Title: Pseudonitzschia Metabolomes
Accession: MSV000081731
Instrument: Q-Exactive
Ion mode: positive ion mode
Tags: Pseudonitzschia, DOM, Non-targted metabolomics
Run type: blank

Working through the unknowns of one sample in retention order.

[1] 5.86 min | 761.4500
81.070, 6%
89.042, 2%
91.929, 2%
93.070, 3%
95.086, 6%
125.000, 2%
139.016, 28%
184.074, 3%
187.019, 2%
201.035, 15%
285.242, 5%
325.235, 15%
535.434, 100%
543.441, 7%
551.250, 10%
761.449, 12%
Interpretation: Tentatively the lipid SQDG 28:0 (C37H70O12S, [M+Na]+). A better scan would help confirm this.
Peak assignments: 81.070 C6H9+ | 95.086 C7H11+ | 285.242 C17H33O3+ | 325.235 C17H34NaO4+ | 535.434 C31H60NaO5+ | 543.441 C35H59O4+ | 551.250 C23H44NaO11S+ | 761.449 C37H70NaO12S+ (precursor)

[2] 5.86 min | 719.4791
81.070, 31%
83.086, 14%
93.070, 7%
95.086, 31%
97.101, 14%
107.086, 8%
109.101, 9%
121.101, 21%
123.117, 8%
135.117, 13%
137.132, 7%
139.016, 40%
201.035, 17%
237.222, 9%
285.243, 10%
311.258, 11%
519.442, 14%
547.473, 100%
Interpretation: Small ions: 137.132 C10H17+, 135.117 C10H15+, 123.117 C9H15+, 121.101 C9H13+, 109.101 C8H13+, 107.086 C8H11+, 97.101 C7H13+, 95.086 C7H11+, 93.070 C7H9+, 83.086 C6H11+, 81.070 C6H9+. No confident formula. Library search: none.

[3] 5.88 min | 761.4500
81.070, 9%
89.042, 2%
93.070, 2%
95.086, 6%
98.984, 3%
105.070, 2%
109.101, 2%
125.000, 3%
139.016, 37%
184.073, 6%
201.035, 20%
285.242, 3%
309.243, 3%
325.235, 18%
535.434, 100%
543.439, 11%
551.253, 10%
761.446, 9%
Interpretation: Tentatively the lipid SQDG 28:0 (C37H70O12S, [M+Na]+). A better scan would help confirm this.
Peak assignments: 81.070 C6H9+ | 95.086 C7H11+ | 325.235 C17H34NaO4+ | 535.434 C31H60NaO5+ | 543.439 C33H60NaO4+ | 551.253 C25H43O11S+ | 761.446 C37H70NaO12S+ (precursor)

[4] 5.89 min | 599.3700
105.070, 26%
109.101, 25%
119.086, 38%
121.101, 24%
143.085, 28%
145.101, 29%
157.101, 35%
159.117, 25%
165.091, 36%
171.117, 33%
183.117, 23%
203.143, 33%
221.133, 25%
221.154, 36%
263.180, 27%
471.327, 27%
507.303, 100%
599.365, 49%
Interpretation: Small ions: 171.117 C13H15+, 165.091 C10H13O2+, 159.117 C12H15+, 157.101 C12H13+, 145.101 C11H13+, 143.085 C11H11+, 121.101 C9H13+, 119.086 C9H11+, 109.101 C8H13+, 105.070 C8H9+. No confident formula. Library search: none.

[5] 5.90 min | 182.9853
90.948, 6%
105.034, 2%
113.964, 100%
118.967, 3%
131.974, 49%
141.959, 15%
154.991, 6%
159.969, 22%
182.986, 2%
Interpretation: Reads as inorganic or metal-containing ion.

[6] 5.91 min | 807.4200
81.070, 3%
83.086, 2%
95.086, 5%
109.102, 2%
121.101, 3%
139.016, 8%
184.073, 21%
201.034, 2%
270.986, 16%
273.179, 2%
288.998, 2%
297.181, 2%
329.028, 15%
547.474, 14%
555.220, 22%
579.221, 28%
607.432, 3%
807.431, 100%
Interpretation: Small ions: 121.101 C9H13+, 109.102 C8H13+, 95.086 C7H11+, 83.086 C6H11+, 81.070 C6H9+. No confident formula. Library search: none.

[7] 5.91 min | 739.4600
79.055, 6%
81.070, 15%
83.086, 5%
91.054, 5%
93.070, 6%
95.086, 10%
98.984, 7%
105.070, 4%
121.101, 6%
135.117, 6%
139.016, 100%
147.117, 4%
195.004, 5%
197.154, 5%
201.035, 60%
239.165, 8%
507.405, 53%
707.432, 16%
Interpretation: Small ions: 135.117 C10H15+, 121.101 C9H13+, 95.086 C7H11+, 93.070 C7H9+, 91.054 C7H7+, 81.070 C6H9+, 79.055 C6H7+. No confident formula. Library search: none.

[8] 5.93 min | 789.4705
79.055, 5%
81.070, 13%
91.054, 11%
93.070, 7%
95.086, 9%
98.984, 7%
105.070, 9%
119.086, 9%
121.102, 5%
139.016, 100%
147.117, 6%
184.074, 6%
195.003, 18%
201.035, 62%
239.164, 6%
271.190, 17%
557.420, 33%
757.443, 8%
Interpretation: Tentative composition C42H71NaO10P+. Another ion of the same compound would help confirm this.
Peak assignments: 79.055 C6H7+ | 81.070 C6H9+ | 91.054 C7H7+ | 93.070 C7H9+ | 95.086 C7H11+ | 105.070 C8H9+ | 119.086 C9H11+ | 121.102 C9H13+ | 147.117 C11H15+ | 195.003 C3H9NaO6P+ | 239.164 C14H23O3+ | 271.190 C15H27O4+ | 757.443 C41H67NaO9P+ loss of CH4O

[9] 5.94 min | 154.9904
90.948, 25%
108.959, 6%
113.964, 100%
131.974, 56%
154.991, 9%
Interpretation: Reads as inorganic or metal-containing ion.

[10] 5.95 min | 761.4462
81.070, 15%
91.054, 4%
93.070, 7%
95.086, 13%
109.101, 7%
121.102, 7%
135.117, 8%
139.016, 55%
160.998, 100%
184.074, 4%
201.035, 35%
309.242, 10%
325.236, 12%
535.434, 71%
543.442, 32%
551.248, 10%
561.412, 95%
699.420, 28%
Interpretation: Tentative composition C37H70NaO12S+. A better scan would help confirm this.
Peak assignments: 81.070 C6H9+ | 93.070 C7H9+ | 95.086 C7H11+ | 109.101 C8H13+ | 121.102 C9H13+ | 135.117 C10H15+ | 309.242 C19H33O3+ | 325.236 C17H34NaO4+ | 535.434 C31H60NaO5+ | 543.442 C35H59O4+

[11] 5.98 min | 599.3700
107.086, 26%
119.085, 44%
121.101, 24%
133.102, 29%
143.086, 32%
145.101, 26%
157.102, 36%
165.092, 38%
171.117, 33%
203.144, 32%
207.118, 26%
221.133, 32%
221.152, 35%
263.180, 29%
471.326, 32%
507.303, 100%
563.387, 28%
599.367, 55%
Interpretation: Small ions: 171.117 C13H15+, 145.101 C11H13+, 143.086 C11H11+, 133.102 C10H13+, 121.101 C9H13+, 119.085 C9H11+, 107.086 C8H11+. No confident formula. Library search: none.

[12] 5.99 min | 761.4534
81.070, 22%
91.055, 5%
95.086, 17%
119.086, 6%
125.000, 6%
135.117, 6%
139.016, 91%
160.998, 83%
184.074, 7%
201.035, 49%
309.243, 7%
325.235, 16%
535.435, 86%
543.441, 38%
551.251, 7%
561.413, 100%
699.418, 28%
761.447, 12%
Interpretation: Small ions: 135.117 C10H15+, 119.086 C9H11+, 95.086 C7H11+, 81.070 C6H9+. No confident formula. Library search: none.

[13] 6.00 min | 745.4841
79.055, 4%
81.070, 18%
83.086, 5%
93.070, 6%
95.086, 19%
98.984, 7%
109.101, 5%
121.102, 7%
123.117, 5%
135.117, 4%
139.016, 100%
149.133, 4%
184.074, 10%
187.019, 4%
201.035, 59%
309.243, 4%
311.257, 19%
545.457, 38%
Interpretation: Small ions: 121.102 C9H13+, 109.101 C8H13+, 95.086 C7H11+, 93.070 C7H9+, 83.086 C6H11+, 81.070 C6H9+. No confident formula. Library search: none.

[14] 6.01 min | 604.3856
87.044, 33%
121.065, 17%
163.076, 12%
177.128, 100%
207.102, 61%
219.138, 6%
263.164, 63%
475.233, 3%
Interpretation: [M+NH4]+ of C34H50O8, probably Cc1cc(CCC(=O)OCCOCCOCCOC(=O)CCc2cc(C)c(O)c(C(C)(C)C)c2)cc(C(C)(C)C)c1O. Class: Benzene and substituted derivatives.
Ranked candidates for C34H50O8 [M+NH4]+: Cc1cc(CCC(=O)OCCOCCOCCOC(=O)CCc2cc(C)c(O)c(C(C)(C)C)c2)cc(C(C)(C)C)c1O, p=85% | not listed, p=15%
Peak assignments: 87.044 C4H7O2+ | 121.065 C8H9O+ | 163.076 C10H11O2+ | 177.128 C12H17O+ (piece *Cc1cc(C)c(O)c(C(C)(C)C)c1) | 207.102 C12H15O3+ | 219.138 C14H19O2+ (piece *C(=O)CCc1cc(C)c(O)c(C(C)(C)C)c1) | 263.164 C16H23O3+ (piece *CCOC(=O)CCc1cc(C)c(O)c(C(C)(C)C)c1)

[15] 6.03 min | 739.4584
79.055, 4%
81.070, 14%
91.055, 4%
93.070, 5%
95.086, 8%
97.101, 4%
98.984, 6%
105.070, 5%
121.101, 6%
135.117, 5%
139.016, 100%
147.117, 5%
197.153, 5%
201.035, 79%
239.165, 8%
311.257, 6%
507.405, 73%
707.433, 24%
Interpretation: Neutral losses: CH4O to 707.433. Small ions: 121.101 C9H13+, 95.086 C7H11+, 93.070 C7H9+, 81.070 C6H9+. No confident formula. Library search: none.

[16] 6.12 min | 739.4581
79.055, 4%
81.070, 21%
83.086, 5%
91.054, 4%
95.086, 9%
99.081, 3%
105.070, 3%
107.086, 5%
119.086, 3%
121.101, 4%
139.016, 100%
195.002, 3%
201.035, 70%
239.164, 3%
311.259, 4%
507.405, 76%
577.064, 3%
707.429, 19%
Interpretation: Small ions: 95.086 C7H11+, 81.070 C6H9+. No confident formula. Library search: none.

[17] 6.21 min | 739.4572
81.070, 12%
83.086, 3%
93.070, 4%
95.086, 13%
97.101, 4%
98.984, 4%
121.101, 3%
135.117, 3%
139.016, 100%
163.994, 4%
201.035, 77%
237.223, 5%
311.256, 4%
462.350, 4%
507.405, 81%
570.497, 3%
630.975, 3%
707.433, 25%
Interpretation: Small ions: 95.086 C7H11+, 81.070 C6H9+. No confident formula. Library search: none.

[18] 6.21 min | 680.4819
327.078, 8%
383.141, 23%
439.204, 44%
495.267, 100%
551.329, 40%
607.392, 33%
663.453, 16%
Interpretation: [M+NH4]+ of C42H63O4P, probably Tris(2,4-di-tert-butylphenyl)phosphate, CC(C)(C)c1ccc(OP(=O)(Oc2ccc(C(C)(C)C)cc2C(C)(C)C)Oc2ccc(C(C)(C)C)cc2C(C)(C)C)c(C(C)(C)C)c1. Class: Organic phosphoric acids and derivatives.
Ranked candidates for C42H63O4P [M+NH4]+: Tris(2,4-di-tert-butylphenyl)phosphate, CC(C)(C)c1ccc(OP(=O)(Oc2ccc(C(C)(C)C)cc2C(C)(C)C)Oc2ccc(C(C)(C)C)cc2C(C)(C)C)c(C(C)(C)C)c1, p=84% | not listed, p=16%
Peak assignments: 327.078 C18H16O4P+ | 383.141 C22H24O4P+ | 439.204 C26H32O4P+ | 495.267 C30H40O4P+ | 551.329 C34H48O4P+ | 607.392 C38H56O4P+ loss of C4H11N | 663.453 C42H64O4P+ loss of NH3

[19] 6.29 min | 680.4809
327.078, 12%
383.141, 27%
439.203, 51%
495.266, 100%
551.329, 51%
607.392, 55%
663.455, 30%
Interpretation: [M+NH4]+ of C42H63O4P, probably Tris(2,4-di-tert-butylphenyl)phosphate, CC(C)(C)c1ccc(OP(=O)(Oc2ccc(C(C)(C)C)cc2C(C)(C)C)Oc2ccc(C(C)(C)C)cc2C(C)(C)C)c(C(C)(C)C)c1. Class: Organic phosphoric acids and derivatives.
Ranked candidates for C42H63O4P [M+NH4]+: Tris(2,4-di-tert-butylphenyl)phosphate, CC(C)(C)c1ccc(OP(=O)(Oc2ccc(C(C)(C)C)cc2C(C)(C)C)Oc2ccc(C(C)(C)C)cc2C(C)(C)C)c(C(C)(C)C)c1, p=84% | not listed, p=16%
Peak assignments: 327.078 C18H16O4P+ | 383.141 C22H24O4P+ | 439.203 C26H32O4P+ | 495.266 C30H40O4P+ | 551.329 C34H48O4P+ | 607.392 C38H56O4P+ loss of C4H11N | 663.455 C42H64O4P+ loss of NH3

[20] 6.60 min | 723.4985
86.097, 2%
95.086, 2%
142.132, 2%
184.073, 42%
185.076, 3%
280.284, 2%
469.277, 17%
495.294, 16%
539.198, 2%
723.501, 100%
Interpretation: Small ions: 95.086 C7H11+, 86.097 C5H12N+. No confident formula. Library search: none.

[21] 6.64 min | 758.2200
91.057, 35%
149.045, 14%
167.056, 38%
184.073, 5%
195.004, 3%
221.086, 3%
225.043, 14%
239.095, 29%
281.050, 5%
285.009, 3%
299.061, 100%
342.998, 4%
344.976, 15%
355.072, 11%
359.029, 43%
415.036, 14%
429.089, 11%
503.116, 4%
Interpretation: Reads as siloxane background ion.

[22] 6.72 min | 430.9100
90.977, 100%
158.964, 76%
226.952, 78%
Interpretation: Reads as inorganic or metal-containing ion.

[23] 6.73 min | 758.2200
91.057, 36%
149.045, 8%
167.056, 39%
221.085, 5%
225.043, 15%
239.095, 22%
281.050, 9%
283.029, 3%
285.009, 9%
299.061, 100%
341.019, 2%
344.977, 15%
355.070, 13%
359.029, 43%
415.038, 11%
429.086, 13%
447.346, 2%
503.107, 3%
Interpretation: Reads as siloxane background ion.

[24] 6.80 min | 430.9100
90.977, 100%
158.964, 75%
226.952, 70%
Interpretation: Reads as inorganic or metal-containing ion.

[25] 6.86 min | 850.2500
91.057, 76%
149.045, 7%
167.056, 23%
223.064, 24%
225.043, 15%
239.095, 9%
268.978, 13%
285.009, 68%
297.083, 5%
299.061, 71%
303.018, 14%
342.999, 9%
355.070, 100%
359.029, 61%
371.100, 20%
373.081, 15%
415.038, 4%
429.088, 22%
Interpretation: Reads as siloxane background ion.
